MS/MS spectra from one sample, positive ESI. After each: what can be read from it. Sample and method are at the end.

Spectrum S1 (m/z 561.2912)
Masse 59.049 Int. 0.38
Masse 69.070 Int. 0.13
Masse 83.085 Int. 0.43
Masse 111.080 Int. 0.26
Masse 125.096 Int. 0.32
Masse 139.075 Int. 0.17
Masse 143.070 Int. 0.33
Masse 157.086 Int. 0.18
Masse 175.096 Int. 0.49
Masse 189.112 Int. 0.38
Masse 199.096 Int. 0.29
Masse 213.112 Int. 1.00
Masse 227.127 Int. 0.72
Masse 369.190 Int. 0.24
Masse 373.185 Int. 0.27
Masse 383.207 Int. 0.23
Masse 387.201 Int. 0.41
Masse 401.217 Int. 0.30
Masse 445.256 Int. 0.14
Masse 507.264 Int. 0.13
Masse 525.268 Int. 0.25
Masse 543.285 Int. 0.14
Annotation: Ion formula probably C27H45O12+. tR 313 s.
Assigned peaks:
- 525.268 = C27H41O10+ (loss of 2 H2O)
- 401.217 = C20H33O8+
- 387.201 = C19H31O8+
- 383.207 = C20H31O7+
- 373.185 = C18H29O8+
- 369.190 = C19H29O7+
- 227.127 = C12H19O4+
- 213.112 = C11H17O4+
- 199.096 = C10H15O4+
- 189.112 = C9H17O4+
- 175.096 = C8H15O4+
- 157.086 = C8H13O3+
- 143.070 = C7H11O3+
- 139.075 = C8H11O2+
- 125.096 = C8H13O+
- 111.080 = C7H11O+
- 83.085 = C6H11+
- 69.070 = C5H9+
- 59.049 = C3H7O+

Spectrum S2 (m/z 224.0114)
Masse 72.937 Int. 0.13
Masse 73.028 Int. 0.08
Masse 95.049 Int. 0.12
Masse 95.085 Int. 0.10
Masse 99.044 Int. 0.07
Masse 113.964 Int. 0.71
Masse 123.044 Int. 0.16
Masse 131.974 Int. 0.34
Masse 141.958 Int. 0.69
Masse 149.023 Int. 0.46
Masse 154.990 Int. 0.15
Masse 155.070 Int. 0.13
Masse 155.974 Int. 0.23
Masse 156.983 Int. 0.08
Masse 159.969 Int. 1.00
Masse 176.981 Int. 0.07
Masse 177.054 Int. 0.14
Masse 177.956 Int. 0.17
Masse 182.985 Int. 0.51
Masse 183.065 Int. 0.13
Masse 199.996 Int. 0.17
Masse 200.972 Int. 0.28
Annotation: Probably not a sample metabolite as such: iron adduct ion, FeC7H10N3O2+. tR 313 s.

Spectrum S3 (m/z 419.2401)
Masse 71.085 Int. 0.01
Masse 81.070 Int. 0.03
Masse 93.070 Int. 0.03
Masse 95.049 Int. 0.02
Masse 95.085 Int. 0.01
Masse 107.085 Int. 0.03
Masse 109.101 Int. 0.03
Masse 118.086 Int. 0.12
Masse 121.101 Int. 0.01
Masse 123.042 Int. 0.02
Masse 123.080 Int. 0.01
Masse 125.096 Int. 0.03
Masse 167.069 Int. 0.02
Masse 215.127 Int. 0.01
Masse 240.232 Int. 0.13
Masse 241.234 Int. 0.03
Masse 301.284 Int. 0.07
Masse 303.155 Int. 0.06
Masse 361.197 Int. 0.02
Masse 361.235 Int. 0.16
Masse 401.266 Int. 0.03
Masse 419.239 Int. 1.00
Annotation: C22H36NaO6+; most likely C22H36O6 as [M+Na]+. No structure assigned. This scan alone may not settle the call. tR 314 s.
Assigned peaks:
- 419.239 = C22H36NaO6+ (precursor)
- 361.235 = C20H34NaO4+ (loss of C2H2O2)
- 361.197 = C19H30NaO5+ (loss of C3H6O)
- 303.155 = C16H24NaO4+
- 215.127 = C11H19O4+
- 167.069 = C9H11O3+
- 125.096 = C8H13O+
- 123.080 = C8H11O+
- 123.042 = C5H8NaO2+
- 121.101 = C9H13+
- 109.101 = C8H13+
- 107.085 = C8H11+
- 95.085 = C7H11+
- 95.049 = C6H7O+
- 93.070 = C7H9+
- 81.070 = C6H9+
- 71.085 = C5H11+

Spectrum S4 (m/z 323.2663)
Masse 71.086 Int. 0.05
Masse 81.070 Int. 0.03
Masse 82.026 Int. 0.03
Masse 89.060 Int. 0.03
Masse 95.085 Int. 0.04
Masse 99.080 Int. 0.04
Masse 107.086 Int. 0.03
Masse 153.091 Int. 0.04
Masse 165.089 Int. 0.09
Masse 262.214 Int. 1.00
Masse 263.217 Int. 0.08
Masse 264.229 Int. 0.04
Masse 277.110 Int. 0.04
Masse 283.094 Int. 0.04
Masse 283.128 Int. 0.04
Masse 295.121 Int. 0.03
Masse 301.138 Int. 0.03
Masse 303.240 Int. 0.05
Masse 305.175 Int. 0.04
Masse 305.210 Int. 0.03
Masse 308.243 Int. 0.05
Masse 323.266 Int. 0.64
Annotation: [M+Na]+ of C17H36N2O2; probably lauramidopropyl dimethylamine oxide, CCCCCCCCCCCC(=O)NCCC[N+](C)(C)[O-] or a near isomer. Likely class: Fatty Acyls. This ion alone may not settle the call. tR 314 s.
Assigned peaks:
- 323.266 = C17H36N2NaO2+ (precursor)
- 262.214 = C15H29NNaO+ (loss of C2H7NO)
- 165.089 = C8H14NaO2+
- 71.086 = C5H11+

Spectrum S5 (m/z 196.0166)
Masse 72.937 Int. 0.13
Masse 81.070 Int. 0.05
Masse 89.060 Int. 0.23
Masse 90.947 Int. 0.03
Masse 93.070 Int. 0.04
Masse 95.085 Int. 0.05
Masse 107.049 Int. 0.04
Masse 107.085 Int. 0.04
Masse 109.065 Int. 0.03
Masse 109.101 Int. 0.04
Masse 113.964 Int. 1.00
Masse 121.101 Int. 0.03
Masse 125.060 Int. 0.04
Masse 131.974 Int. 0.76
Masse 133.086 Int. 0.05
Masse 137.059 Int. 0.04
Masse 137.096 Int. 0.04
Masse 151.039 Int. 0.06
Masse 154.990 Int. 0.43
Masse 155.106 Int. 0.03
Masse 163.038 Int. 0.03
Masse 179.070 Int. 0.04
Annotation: Probably not a sample metabolite as such: iron adduct ion, FeC6H10N3O+. tR 315 s.

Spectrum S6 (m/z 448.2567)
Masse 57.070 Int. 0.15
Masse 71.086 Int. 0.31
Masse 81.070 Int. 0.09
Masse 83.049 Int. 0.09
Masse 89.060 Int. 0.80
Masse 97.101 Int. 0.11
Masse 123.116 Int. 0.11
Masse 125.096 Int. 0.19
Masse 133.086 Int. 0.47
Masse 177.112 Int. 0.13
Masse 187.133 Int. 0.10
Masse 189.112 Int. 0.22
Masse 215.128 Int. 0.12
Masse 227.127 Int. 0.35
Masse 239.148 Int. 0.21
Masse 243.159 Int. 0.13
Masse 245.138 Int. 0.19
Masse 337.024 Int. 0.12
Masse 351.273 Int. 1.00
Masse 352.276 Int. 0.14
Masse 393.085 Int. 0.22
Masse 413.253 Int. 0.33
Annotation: By mass alone: 133.086 C6H13O3+, 125.096 C8H13O+, 123.116 C9H15+, 97.101 C7H13+, 89.060 C4H9O2+, 83.049 C5H7O+, 81.070 C6H9+, 71.086 C5H11+, 57.070 C4H9+. Commonly read as 133.086 (polyethylene glycol unit), 89.060 (polyethylene glycol unit), though other structures fit. tR 315 s.

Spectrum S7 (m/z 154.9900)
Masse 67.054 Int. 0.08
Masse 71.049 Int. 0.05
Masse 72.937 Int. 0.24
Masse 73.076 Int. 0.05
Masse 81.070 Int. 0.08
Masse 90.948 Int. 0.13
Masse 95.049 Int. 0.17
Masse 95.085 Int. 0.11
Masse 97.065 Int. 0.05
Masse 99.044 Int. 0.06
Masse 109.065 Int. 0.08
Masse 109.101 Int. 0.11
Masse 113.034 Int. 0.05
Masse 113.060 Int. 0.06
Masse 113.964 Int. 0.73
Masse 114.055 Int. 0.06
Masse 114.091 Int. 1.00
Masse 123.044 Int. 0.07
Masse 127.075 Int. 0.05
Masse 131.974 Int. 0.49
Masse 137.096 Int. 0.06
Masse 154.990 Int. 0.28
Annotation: Probably not a sample metabolite as such: iron adduct ion, FeC4H7N2O+. This scan alone may not settle the call. tR 315 s.

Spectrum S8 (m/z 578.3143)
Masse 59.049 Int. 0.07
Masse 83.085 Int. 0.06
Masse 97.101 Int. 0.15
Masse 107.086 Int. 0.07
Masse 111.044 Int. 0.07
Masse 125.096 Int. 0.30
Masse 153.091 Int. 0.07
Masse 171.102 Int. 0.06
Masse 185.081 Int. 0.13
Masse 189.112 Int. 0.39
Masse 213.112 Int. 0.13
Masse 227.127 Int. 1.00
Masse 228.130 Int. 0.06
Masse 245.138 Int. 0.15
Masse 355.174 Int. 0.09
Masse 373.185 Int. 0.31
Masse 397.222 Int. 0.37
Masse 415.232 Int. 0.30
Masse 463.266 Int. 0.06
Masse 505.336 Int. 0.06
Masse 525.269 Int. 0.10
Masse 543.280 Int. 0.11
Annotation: Ion formula probably C27H48NO12+. tR 316 s.
Assigned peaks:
- 543.280 = C27H43O11+ (loss of H2O + NH3)
- 525.269 = C27H41O10+ (loss of 2 H2O + NH3)
- 415.232 = C21H35O8+
- 397.222 = C21H33O7+
- 373.185 = C18H29O8+
- 355.174 = C18H27O7+
- 245.138 = C12H21O5+
- 227.127 = C12H19O4+
- 213.112 = C11H17O4+
- 189.112 = C9H17O4+
- 185.081 = C9H13O4+
- 171.102 = C9H15O3+
- 153.091 = C9H13O2+
- 125.096 = C8H13O+
- 111.044 = C6H7O2+
- 107.086 = C8H11+
- 97.101 = C7H13+
- 83.085 = C6H11+
- 59.049 = C3H7O+

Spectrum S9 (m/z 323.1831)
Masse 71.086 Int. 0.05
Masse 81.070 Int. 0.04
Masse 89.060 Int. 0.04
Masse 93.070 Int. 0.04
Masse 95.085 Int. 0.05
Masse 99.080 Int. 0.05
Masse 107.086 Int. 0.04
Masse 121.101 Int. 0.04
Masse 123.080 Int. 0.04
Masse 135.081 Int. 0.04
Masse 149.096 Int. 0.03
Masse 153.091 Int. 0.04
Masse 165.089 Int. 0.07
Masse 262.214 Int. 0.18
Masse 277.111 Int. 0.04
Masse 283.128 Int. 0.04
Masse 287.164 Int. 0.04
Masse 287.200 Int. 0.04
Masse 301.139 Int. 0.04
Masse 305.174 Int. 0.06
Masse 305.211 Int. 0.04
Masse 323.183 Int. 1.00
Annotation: C16H28NaO5+; most likely C16H28O5 as [M+Na]+. No structure assigned. This scan alone may not settle the call. tR 316 s.
Assigned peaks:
- 323.183 = C16H28NaO5+ (precursor)
- 165.089 = C8H14NaO2+
- 153.091 = C9H13O2+
- 149.096 = C10H13O+
- 135.081 = C9H11O+
- 123.080 = C8H11O+
- 121.101 = C9H13+
- 107.086 = C8H11+
- 99.080 = C6H11O+
- 95.085 = C7H11+
- 93.070 = C7H9+
- 89.060 = C4H9O2+
- 81.070 = C6H9+
- 71.086 = C5H11+

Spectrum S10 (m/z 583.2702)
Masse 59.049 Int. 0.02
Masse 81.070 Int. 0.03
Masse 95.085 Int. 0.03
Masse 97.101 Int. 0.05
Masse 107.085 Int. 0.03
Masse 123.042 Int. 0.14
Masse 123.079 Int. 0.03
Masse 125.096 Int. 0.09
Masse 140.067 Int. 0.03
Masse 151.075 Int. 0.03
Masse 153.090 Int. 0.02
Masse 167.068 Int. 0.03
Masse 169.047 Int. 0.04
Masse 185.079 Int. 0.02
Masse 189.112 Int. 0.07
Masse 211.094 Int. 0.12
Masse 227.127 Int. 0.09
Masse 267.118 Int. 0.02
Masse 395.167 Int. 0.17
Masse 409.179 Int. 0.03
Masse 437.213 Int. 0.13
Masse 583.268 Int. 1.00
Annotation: Losses from the precursor: C6H10O4 to 437.213. By mass alone: 125.096 C8H13O+, 107.085 C8H11+, 97.101 C7H13+, 95.085 C7H11+, 81.070 C6H9+, 59.049 C3H7O+. tR 317 s.

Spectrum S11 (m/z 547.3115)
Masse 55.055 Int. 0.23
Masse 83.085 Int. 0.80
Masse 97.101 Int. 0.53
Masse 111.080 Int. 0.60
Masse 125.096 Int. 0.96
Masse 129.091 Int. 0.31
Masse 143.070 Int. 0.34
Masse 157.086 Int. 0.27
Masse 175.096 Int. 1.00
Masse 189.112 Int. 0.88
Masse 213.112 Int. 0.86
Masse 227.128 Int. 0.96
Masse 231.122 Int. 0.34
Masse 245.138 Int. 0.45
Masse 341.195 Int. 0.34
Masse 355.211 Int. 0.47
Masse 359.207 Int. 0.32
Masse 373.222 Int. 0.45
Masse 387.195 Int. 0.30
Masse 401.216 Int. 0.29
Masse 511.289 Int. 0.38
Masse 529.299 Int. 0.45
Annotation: Ion formula probably C27H47O11+. tR 317 s.
Assigned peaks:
- 529.299 = C27H45O10+ (loss of H2O)
- 511.289 = C27H43O9+ (loss of 2 H2O)
- 401.216 = C20H33O8+
- 373.222 = C19H33O7+
- 359.207 = C18H31O7+
- 355.211 = C19H31O6+
- 341.195 = C18H29O6+
- 245.138 = C12H21O5+
- 231.122 = C11H19O5+
- 227.128 = C12H19O4+
- 213.112 = C11H17O4+
- 189.112 = C9H17O4+
- 175.096 = C8H15O4+
- 157.086 = C8H13O3+
- 143.070 = C7H11O3+
- 129.091 = C7H13O2+
- 125.096 = C8H13O+
- 111.080 = C7H11O+
- 97.101 = C7H13+
- 83.085 = C6H11+
- 55.055 = C4H7+

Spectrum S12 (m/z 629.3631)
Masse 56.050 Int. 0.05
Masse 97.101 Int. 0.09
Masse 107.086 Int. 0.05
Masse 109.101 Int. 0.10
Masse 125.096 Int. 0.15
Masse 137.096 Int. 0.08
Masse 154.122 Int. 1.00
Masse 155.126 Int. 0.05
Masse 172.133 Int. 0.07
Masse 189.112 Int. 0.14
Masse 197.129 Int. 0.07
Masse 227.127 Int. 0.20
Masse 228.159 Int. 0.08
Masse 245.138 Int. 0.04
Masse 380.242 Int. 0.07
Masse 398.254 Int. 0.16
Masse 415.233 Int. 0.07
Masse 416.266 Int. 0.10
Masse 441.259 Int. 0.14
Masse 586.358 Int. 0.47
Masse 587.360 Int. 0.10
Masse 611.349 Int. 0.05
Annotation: C31H53N2O11+; most likely C31H52N2O11 as [M+H]+. No structure assigned. tR 317 s.
Assigned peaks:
- 586.358 = C30H52NO10+ (loss of HNCO)
- 441.259 = C22H37N2O7+
- 415.233 = C21H35O8+
- 398.254 = C21H36NO6+
- 380.242 = C21H34NO5+
- 245.138 = C12H21O5+
- 228.159 = C12H22NO3+
- 227.127 = C12H19O4+
- 197.129 = C10H17N2O2+
- 189.112 = C9H17O4+
- 172.133 = C9H18NO2+
- 154.122 = C9H16NO+
- 137.096 = C9H13O+
- 125.096 = C8H13O+
- 109.101 = C8H13+
- 107.086 = C8H11+
- 97.101 = C7H13+
- 56.050 = C3H6N+

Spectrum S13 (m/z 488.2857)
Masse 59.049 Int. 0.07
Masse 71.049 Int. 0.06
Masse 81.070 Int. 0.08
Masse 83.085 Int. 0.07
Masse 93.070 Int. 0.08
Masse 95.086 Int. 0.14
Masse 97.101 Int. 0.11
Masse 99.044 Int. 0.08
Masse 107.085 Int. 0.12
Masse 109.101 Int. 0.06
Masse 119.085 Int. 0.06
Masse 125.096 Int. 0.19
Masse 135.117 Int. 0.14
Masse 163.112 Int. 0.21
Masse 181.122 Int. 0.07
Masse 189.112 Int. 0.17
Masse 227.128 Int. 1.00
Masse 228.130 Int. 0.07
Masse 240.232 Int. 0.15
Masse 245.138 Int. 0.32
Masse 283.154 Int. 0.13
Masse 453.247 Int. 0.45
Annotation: Ion formula probably C24H42NO9+. This ion alone may not settle the call. tR 317 s.
Assigned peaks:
- 453.247 = C24H37O8+ (loss of H2O + NH3)
- 283.154 = C15H23O5+
- 245.138 = C12H21O5+
- 240.232 = C15H30NO+
- 227.128 = C12H19O4+
- 189.112 = C9H17O4+
- 181.122 = C11H17O2+
- 163.112 = C11H15O+
- 135.117 = C10H15+
- 125.096 = C8H13O+
- 119.085 = C9H11+
- 109.101 = C8H13+
- 107.085 = C8H11+
- 99.044 = C5H7O2+
- 97.101 = C7H13+
- 95.086 = C7H11+
- 93.070 = C7H9+
- 83.085 = C6H11+
- 81.070 = C6H9+
- 71.049 = C4H7O+
- 59.049 = C3H7O+

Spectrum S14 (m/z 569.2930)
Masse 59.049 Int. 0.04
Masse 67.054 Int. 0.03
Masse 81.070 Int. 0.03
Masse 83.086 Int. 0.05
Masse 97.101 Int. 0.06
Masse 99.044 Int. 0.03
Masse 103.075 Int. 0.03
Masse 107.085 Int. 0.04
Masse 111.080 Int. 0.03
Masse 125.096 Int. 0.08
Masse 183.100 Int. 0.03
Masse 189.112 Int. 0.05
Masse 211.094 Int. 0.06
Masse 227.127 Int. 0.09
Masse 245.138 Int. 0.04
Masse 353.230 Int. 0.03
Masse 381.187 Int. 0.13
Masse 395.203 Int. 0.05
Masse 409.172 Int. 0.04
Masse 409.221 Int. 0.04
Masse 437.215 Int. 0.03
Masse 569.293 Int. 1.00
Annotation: Ion formula probably C27H46NaO11+. tR 318 s.
Assigned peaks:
- 569.293 = C27H46NaO11+ (precursor)
- 437.215 = C21H34NaO8+
- 395.203 = C19H32NaO7+
- 381.187 = C18H30NaO7+
- 353.230 = C18H34NaO5+
- 245.138 = C12H21O5+
- 227.127 = C12H19O4+
- 211.094 = C9H16NaO4+
- 189.112 = C9H17O4+
- 125.096 = C8H13O+
- 111.080 = C7H11O+
- 107.085 = C8H11+
- 103.075 = C5H11O2+
- 99.044 = C5H7O2+
- 97.101 = C7H13+
- 83.086 = C6H11+
- 81.070 = C6H9+
- 67.054 = C5H7+
- 59.049 = C3H7O+

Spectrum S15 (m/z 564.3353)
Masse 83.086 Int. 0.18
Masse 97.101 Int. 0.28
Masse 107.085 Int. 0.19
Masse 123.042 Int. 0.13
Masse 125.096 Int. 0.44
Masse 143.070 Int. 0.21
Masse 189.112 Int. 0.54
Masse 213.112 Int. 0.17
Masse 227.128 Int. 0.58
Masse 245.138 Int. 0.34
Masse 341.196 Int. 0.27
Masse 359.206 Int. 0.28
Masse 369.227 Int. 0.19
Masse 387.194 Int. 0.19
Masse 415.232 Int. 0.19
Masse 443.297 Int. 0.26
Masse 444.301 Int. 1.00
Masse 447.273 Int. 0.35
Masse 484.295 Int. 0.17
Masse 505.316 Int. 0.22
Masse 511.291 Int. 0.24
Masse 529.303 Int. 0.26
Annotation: C27H50NO11+; most likely C27H46O11 as [M+NH4]+. No structure assigned. This scan alone may not settle the call. tR 319 s.
Assigned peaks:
- 511.291 = C27H43O9+ (loss of 2 H2O + NH3)
- 447.273 = C26H39O6+
- 415.232 = C21H35O8+
- 369.227 = C20H33O6+
- 359.206 = C18H31O7+
- 341.196 = C18H29O6+
- 245.138 = C12H21O5+
- 227.128 = C12H19O4+
- 213.112 = C11H17O4+
- 189.112 = C9H17O4+
- 143.070 = C7H11O3+
- 125.096 = C8H13O+
- 107.085 = C8H11+
- 97.101 = C7H13+
- 83.086 = C6H11+

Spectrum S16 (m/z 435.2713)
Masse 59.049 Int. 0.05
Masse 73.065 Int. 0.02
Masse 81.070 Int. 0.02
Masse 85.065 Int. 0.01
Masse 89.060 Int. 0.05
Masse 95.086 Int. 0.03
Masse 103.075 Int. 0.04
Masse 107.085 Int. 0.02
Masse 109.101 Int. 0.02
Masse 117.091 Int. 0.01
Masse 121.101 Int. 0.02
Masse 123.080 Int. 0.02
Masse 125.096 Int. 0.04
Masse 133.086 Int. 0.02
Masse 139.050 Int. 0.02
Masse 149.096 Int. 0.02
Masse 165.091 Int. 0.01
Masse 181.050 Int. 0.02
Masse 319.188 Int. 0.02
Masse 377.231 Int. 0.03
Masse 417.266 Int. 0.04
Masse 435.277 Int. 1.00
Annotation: By mass alone: 149.096 C10H13O+, 139.050 C6H7N2O2+, 133.086 C6H13O3+, 125.096 C8H13O+, 121.101 C9H13+, 117.091 C6H13O2+, 109.101 C8H13+, 107.085 C8H11+, 103.075 C5H11O2+, 95.086 C7H11+, 89.060 C4H9O2+, 85.065 C5H9O+, 81.070 C6H9+, 73.065 C4H9O+, 59.049 C3H7O+. Commonly read as 133.086 (polyethylene glycol unit), 89.060 (polyethylene glycol unit), though other structures fit. tR 319 s.

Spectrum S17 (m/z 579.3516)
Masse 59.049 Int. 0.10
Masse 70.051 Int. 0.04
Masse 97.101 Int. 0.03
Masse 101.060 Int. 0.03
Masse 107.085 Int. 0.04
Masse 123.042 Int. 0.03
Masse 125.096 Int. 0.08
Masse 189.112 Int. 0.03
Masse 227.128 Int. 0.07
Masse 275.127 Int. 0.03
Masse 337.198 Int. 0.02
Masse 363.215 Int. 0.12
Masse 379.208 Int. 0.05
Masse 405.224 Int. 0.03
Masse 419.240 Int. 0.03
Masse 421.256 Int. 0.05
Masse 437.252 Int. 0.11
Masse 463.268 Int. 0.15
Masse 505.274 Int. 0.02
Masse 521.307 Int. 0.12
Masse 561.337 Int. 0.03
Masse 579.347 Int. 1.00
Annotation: By mass alone: 125.096 C8H13O+, 107.085 C8H11+, 101.060 C5H9O2+, 97.101 C7H13+, 59.049 C3H7O+. tR 320 s.

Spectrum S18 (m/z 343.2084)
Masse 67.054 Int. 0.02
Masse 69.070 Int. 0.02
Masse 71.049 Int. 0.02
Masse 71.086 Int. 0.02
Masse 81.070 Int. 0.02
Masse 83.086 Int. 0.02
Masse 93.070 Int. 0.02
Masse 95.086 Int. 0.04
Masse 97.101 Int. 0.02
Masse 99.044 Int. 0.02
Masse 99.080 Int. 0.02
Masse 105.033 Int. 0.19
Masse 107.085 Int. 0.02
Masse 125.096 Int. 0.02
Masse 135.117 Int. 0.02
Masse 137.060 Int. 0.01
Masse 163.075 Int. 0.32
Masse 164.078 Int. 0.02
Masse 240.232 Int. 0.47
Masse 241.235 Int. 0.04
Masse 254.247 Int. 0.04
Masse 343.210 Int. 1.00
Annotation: Ion formula probably C16H32NaO6+. This ion alone may not settle the call. tR 320 s.
Assigned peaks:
- 343.210 = C16H32NaO6+ (precursor)
- 163.075 = C10H11O2+
- 135.117 = C10H15+
- 125.096 = C8H13O+
- 105.033 = C7H5O+
- 99.080 = C6H11O+
- 97.101 = C7H13+
- 95.086 = C7H11+
- 83.086 = C6H11+
- 81.070 = C6H9+
- 71.086 = C5H11+

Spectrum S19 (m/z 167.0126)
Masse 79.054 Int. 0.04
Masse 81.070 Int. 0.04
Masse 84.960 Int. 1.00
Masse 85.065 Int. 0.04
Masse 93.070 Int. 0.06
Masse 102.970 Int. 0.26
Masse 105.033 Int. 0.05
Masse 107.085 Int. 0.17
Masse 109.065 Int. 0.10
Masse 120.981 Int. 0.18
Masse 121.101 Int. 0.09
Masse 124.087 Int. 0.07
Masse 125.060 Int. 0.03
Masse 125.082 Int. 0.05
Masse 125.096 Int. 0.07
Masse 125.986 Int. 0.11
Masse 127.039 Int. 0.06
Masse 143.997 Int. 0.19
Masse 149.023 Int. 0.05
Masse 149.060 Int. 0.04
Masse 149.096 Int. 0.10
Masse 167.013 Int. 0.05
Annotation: Reads as inorganic or metal-containing ion. tR 321 s.

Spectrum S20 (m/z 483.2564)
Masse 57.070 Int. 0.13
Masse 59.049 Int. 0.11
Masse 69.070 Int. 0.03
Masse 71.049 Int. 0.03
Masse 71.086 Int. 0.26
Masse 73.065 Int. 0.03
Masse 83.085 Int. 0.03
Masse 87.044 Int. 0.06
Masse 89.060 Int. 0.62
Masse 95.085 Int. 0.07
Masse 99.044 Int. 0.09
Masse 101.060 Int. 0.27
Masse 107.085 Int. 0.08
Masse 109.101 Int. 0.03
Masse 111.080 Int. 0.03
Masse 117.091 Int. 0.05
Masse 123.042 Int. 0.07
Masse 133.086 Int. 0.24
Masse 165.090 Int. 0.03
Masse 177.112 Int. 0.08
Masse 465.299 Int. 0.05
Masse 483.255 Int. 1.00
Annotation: C23H40NaO9+; most likely C23H40O9 as [M+Na]+. No structure assigned. This scan alone may not settle the call. tR 322 s.
Assigned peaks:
- 483.255 = C23H40NaO9+ (precursor)
- 177.112 = C8H17O4+
- 165.090 = C10H13O2+
- 133.086 = C6H13O3+
- 123.042 = C5H8NaO2+
- 117.091 = C6H13O2+
- 111.080 = C7H11O+
- 109.101 = C8H13+
- 107.085 = C8H11+
- 101.060 = C5H9O2+
- 99.044 = C5H7O2+
- 95.085 = C7H11+
- 89.060 = C4H9O2+
- 87.044 = C4H7O2+
- 83.085 = C6H11+
- 73.065 = C4H9O+
- 71.086 = C5H11+
- 71.049 = C4H7O+
- 69.070 = C5H9+
- 59.049 = C3H7O+
- 57.070 = C4H9+

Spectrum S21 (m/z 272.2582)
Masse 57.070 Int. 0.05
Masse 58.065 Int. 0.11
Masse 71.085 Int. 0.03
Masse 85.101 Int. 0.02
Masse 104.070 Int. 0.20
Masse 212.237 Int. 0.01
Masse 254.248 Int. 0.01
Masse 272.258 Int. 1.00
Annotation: [M+H]+ of C16H33NO2; probably 2-(Dodecyldimethylammonio)acetate, CCCCCCCCCCCC[N+](C)(C)CC(=O)[O-] or a near isomer. Likely class: Carboxylic acids and derivatives. tR 322 s.
Chance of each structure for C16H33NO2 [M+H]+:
- 2-(Dodecyldimethylammonio)acetate, CCCCCCCCCCCC[N+](C)(C)CC(=O)[O-] 82%
- other 18%
Assigned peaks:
- 272.258 = C16H34NO2+ (precursor)
- 104.070 = C4H10NO2+
- 85.101 = C6H13+
- 71.085 = C5H11+
- 58.065 = C3H8N+
- 57.070 = C4H9+

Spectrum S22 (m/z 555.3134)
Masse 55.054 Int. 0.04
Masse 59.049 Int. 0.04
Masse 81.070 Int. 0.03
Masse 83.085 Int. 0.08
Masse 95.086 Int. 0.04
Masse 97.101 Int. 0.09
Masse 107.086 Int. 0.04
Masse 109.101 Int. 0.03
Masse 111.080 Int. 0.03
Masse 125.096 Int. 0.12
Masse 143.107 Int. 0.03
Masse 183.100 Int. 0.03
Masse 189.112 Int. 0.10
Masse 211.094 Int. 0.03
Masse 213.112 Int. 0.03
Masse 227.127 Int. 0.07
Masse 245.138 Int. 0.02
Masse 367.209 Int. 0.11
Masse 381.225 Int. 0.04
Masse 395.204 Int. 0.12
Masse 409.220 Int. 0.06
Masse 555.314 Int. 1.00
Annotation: Ion formula probably C27H48NaO10+. tR 322 s.
Assigned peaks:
- 555.314 = C27H48NaO10+ (precursor)
- 409.220 = C20H34NaO7+
- 395.204 = C19H32NaO7+
- 381.225 = C19H34NaO6+
- 367.209 = C18H32NaO6+
- 245.138 = C12H21O5+
- 227.127 = C12H19O4+
- 213.112 = C11H17O4+
- 211.094 = C9H16NaO4+
- 189.112 = C9H17O4+
- 183.100 = C8H16NaO3+
- 143.107 = C8H15O2+
- 125.096 = C8H13O+
- 111.080 = C7H11O+
- 109.101 = C8H13+
- 107.086 = C8H11+
- 97.101 = C7H13+
- 95.086 = C7H11+
- 83.085 = C6H11+
- 81.070 = C6H9+
- 59.049 = C3H7O+
- 55.054 = C4H7+

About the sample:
Source given for the study: built environment
Mass spectrometer: Q Exactive
Sample metadata: material: metal surface swab; extract: 50% ethanol; setting: research building; surface location: building_door_handle; method: C18 positive ESI Q Exactive Plus
Study: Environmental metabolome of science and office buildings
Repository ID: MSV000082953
